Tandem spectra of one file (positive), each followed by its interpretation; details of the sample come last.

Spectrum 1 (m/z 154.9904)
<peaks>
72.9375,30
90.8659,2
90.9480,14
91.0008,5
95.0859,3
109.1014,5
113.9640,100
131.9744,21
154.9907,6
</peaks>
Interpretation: Likely inorganic or metal-containing ion. tR 11.6 min.

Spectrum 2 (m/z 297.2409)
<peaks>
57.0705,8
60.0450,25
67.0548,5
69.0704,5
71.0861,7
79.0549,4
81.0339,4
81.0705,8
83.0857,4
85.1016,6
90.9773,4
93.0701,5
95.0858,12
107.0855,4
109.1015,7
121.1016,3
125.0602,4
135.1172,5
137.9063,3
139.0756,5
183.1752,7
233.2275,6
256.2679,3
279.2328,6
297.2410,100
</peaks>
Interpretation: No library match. Formula: undetermined. Small ions: 135.1172 C10H15+, 125.0602 C7H9O2+, 121.1016 C9H13+, 109.1015 C8H13+, 107.0855 C8H11+, 95.0858 C7H11+, 93.0701 C7H9+, 85.1016 C6H13+, 83.0857 C6H11+, 81.0705 C6H9+, 81.0339 C5H5O+, 79.0549 C6H7+, 71.0861 C5H11+, 69.0704 C5H9+, 67.0548 C5H7+, 60.0450 C2H6NO+. tR 11.6 min.

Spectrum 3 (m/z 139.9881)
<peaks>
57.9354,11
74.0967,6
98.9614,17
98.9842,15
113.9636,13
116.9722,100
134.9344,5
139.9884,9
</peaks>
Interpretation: Likely inorganic or metal-containing ion. tR 11.5 min.

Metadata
Organism or sample type: Roseburia hominis
Instrument: Q Exactive
Preparation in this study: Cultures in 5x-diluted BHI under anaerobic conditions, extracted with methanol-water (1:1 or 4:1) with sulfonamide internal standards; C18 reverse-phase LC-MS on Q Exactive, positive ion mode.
Sample: setting: anaerobic culture; time: 48 h; method: C18 reverse phase, positive mode, Q Exactive; medium: diluted BHI (5x) with added chemical compounds; extract: methanol-water (1:1)
Title: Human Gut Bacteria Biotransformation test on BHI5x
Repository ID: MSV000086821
